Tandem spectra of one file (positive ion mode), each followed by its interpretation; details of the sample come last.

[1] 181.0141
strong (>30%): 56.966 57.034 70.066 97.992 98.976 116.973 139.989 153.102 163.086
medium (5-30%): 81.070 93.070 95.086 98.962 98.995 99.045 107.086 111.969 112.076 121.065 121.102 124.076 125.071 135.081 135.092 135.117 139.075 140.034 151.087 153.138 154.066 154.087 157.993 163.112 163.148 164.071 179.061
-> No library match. No formula scored well. tR 10.8 min.

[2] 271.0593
strong (>30%): 121.029 [C7H5O2+] 151.087 165.071 [C13H9+] 193.097 211.076 239.071 243.066 [C14H11O4+] 271.061 [C15H11O5+ precursor]
medium (5-30%): 55.019 [C3H3O+] 81.034 [C5H5O+] 109.029 [C6H5O2+] 145.028 [C9H5O2+] 147.045 [C9H7O2+] 147.092 153.070 [C12H9+] 155.086 [C12H11+] 159.081 171.081 [C12H11O+] 175.039 [C10H7O3+] 175.088 177.055 181.065 [C13H9O+] 183.081 [C13H11O+] 187.075 [C12H11O2+] 197.060 [C13H9O2+] 198.069 [C13H10O2+•] 199.075 [C13H11O2+] 211.110 215.071 [C13H11O3+] 225.092 240.079 243.100 253.049 253.088 253.119 256.072
-> The ion is C15H11O5+. (p = 0.98). tR 10.8 min.

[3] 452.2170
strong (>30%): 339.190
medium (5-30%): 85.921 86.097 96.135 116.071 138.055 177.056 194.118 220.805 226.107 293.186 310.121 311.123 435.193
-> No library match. No formula scored well. Neutral losses: NH3 to 435.193. By mass alone: 138.055 C7H8NO2+, 116.071 C5H10NO2+, 86.097 C5H12N+. tR 10.8 min.

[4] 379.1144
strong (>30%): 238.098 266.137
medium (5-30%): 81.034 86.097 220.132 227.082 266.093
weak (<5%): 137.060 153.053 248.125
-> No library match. No formula scored well. By mass alone: 86.097 C5H12N+, 81.034 C5H5O+. tR 10.8 min.

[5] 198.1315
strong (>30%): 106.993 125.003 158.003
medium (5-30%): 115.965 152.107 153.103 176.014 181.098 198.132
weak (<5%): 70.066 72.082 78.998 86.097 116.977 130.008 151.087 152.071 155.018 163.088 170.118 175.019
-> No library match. No formula scored well. tR 10.8 min.

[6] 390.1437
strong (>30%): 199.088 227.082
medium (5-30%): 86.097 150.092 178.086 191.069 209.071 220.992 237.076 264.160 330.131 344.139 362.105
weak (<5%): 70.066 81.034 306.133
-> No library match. No formula scored well. By mass alone: 150.092 C9H12NO+, 86.097 C5H12N+. tR 10.8 min.

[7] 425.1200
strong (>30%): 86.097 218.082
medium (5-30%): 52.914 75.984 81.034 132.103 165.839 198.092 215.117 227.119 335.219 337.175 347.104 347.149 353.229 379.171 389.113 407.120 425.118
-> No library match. No formula scored well. By mass alone: 132.103 C6H14NO2+, 86.097 C5H12N+, 81.034 C5H5O+. Commonly read as 86.097 (leucine or isoleucine immonium), though other structures fit. tR 10.8 min.

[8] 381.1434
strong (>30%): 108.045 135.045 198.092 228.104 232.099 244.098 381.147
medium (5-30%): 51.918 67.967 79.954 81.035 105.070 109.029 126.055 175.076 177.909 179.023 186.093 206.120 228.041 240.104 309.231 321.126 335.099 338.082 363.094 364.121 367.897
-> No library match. No formula scored well. By mass alone: 126.055 C6H8NO2+, 109.029 C6H5O2+, 108.045 C6H6NO+, 105.070 C8H9+. tR 10.8 min.

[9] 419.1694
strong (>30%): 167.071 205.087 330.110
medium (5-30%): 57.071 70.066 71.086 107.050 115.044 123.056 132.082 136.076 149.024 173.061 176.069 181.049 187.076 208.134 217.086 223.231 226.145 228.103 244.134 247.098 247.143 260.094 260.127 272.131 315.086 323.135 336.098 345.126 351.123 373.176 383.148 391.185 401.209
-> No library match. No formula scored well. By mass alone: 136.076 C8H10NO+, 132.082 C9H10N+, 123.056 C6H7N2O+, 107.050 C7H7O+, 71.086 C5H11+, 70.066 C4H8N+, 57.071 C4H9+. tR 10.8 min.

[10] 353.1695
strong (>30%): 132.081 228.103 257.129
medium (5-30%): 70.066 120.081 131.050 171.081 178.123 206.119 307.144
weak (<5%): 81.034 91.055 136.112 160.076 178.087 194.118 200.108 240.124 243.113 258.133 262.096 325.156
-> Likely metal adduct ion. (p = 0.52). tR 10.8 min.

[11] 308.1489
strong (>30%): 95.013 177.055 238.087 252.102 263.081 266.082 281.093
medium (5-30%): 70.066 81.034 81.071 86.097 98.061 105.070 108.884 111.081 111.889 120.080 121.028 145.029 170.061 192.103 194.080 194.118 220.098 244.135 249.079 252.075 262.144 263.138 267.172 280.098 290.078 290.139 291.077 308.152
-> Ion C16H22NO5+, likely [M+H]+ of C16H21NO5; structure open. tR 10.8 min.

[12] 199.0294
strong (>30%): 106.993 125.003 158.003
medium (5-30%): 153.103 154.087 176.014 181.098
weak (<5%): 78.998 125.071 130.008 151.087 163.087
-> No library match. No formula scored well. tR 10.8 min.

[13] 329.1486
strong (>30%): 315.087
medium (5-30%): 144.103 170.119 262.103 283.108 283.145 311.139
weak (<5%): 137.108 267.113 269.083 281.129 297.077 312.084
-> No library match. No formula scored well. Neutral losses: H2O to 311.139. By mass alone: 170.119 C9H16NO2+, 144.103 C7H14NO2+. tR 10.8 min.

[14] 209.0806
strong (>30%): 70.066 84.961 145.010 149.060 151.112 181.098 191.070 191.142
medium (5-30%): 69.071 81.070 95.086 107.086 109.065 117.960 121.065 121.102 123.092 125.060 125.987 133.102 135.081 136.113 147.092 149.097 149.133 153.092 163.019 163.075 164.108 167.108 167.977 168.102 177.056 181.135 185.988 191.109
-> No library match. No formula scored well. Neutral losses: H2O to 191.070, CH4O to 177.056, CH2O2 to 163.075, C2H4O2 to 149.060. By mass alone: 149.097 C10H13O+, 135.081 C9H11O+, 133.102 C10H13+, 125.060 C7H9O2+, 121.102 C9H13+, 121.065 C8H9O+, 109.065 C7H9O+, 107.086 C8H11+, 95.086 C7H11+, 81.070 C6H9+, 70.066 C4H8N+, 69.071 C5H9+. Commonly read as 70.066 (proline immonium), though other structures fit. tR 10.8 min.

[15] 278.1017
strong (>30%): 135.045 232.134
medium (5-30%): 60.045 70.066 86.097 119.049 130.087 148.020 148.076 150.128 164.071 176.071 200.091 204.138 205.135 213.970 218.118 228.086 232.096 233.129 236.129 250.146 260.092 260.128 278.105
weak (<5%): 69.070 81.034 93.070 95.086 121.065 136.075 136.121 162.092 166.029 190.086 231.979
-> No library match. No formula scored well. By mass alone: 130.087 C6H12NO2+, 86.097 C5H12N+, 70.066 C4H8N+, 60.045 C2H6NO+. tR 10.8 min.

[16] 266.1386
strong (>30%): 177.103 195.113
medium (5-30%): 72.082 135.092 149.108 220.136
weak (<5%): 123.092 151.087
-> The ion is C14H20NO4+. A better scan would help confirm this. Much of the strong signal is not assigned to this ion. tR 10.8 min.

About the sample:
Source given for the study: cereal vinegar sediment (food)
Acquired on: Q Exactive HF-X
Extract: 80% methanol
Material: cereal vinegar sediment
Method: positive mode, HSS T3, Q Exactive HF-X
Dataset: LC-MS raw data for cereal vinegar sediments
Tags: cereal vinegar sediment, LC-MS
